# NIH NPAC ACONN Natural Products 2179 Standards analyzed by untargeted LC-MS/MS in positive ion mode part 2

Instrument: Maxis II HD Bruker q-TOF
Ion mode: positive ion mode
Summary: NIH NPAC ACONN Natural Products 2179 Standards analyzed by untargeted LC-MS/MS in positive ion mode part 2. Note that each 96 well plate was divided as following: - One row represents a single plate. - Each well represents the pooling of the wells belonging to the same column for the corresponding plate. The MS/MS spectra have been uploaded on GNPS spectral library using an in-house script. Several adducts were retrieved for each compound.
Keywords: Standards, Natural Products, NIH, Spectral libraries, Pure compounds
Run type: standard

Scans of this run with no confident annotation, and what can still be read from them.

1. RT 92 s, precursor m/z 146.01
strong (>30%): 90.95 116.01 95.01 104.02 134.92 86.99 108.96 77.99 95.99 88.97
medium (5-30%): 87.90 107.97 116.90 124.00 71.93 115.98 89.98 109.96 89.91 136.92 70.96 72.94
Likely inorganic or metal-containing ion. This scan alone may not settle the call.

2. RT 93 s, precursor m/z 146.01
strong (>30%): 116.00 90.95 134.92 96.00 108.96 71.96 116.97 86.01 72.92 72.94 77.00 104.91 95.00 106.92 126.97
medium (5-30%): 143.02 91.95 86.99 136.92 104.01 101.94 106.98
Likely inorganic or metal-containing ion. This scan alone may not settle the call.

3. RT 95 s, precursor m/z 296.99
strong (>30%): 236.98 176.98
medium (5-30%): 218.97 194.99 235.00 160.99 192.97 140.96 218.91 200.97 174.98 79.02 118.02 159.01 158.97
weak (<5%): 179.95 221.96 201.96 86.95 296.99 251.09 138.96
Likely inorganic or metal-containing ion.

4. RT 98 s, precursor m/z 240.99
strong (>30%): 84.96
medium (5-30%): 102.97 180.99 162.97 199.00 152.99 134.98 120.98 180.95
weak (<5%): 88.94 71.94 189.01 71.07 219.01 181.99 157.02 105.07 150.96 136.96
Likely inorganic or metal-containing ion.

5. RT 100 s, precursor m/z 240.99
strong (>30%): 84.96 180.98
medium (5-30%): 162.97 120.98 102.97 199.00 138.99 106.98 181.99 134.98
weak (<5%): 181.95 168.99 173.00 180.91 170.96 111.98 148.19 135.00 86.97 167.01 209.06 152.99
Likely inorganic or metal-containing ion.

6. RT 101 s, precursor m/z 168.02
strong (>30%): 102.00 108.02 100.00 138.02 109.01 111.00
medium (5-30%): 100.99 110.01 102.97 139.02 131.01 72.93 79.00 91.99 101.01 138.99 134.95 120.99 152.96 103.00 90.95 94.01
Reads as magnesium adduct ion (MgC5H8N2OS+).

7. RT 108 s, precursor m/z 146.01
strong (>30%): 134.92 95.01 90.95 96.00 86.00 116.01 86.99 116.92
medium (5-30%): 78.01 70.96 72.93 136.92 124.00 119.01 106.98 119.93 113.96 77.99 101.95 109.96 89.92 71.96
Likely inorganic or metal-containing ion. This scan alone may not settle the call.

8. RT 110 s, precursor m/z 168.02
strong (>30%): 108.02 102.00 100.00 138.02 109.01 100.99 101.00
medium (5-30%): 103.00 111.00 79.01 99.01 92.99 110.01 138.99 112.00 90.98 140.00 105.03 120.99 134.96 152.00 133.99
Reads as magnesium adduct ion (MgC5H8N2OS+).

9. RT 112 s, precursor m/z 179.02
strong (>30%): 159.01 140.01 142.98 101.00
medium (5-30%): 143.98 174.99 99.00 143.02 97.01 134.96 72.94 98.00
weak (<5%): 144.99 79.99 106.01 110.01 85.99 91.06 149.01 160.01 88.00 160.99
Best ion formula, uncertain: C4H12NaO2S2+. This scan alone may not settle the call.

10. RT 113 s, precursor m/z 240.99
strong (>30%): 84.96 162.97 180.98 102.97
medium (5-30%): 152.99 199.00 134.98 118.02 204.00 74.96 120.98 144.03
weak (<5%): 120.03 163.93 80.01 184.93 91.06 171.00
Likely inorganic or metal-containing ion.

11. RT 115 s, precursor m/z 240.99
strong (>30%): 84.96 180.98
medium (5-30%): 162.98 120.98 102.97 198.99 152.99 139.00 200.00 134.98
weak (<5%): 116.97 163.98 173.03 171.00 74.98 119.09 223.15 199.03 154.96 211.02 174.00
Likely inorganic or metal-containing ion.

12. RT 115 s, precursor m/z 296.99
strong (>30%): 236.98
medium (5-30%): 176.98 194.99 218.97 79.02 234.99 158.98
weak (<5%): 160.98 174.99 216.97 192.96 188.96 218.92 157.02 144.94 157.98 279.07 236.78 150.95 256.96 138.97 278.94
Likely inorganic or metal-containing ion.

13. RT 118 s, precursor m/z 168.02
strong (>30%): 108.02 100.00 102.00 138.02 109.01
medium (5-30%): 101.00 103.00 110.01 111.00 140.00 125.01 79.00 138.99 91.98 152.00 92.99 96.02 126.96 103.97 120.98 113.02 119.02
Reads as magnesium adduct ion (MgC5H8N2OS+).

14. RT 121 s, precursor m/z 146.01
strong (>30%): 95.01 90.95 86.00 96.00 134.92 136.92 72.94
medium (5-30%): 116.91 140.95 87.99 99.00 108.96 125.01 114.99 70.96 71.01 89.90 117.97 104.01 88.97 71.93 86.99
Likely inorganic or metal-containing ion. This scan alone may not settle the call.

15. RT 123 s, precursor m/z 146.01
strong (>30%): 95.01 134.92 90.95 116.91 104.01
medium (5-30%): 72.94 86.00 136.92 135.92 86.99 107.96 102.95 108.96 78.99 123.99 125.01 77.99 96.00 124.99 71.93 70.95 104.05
Likely inorganic or metal-containing ion.

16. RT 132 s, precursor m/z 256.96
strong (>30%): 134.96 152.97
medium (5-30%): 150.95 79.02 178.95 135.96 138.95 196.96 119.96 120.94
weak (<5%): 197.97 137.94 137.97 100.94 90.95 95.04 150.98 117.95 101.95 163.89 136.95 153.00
Likely inorganic or metal-containing ion.

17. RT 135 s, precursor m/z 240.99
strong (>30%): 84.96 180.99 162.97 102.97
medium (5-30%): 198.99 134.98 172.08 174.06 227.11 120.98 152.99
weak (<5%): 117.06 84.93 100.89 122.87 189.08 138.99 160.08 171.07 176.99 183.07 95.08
Likely inorganic or metal-containing ion.

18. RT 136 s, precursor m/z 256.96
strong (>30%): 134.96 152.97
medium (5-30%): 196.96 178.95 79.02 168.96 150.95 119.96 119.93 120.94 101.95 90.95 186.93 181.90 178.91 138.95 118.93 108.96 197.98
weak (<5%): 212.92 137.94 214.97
Likely inorganic or metal-containing ion. This scan alone may not settle the call.

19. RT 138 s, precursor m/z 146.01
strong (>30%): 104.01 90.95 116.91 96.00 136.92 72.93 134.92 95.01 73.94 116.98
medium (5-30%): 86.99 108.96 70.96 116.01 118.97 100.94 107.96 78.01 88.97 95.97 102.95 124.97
Likely inorganic or metal-containing ion. This scan alone may not settle the call.

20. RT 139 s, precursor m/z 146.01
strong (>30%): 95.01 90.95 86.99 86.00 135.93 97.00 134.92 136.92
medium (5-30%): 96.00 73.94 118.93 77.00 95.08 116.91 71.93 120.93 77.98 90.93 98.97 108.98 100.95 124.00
Likely inorganic or metal-containing ion. This scan alone may not settle the call.

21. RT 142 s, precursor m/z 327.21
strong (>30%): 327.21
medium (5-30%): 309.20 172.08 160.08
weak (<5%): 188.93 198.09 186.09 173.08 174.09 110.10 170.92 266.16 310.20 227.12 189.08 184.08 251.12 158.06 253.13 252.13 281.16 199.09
[M+H]+ of C20H26N2O2, probably hydroquinidine, CCC1CN2CCC1CC2C(O)c1ccnc2ccc(OC)cc12.
Structure candidates for C20H26N2O2 [M+H]+, most likely first: hydroquinidine, CCC1CN2CCC1CC2C(O)c1ccnc2ccc(OC)cc12: 0.81 | C=CC1CCC(C(O)c2ccnc3ccc(OC)cc23)NC1CC: 0.03 | C=CC(C)C1CCNC(C(O)c2ccnc3ccc(OC)cc23)C1: 0.03 | not listed: 0.13

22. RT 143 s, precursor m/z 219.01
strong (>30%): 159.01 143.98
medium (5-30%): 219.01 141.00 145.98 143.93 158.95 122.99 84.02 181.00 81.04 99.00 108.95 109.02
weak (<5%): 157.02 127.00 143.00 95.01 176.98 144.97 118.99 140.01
Likely inorganic or metal-containing ion. This scan alone may not settle the call.
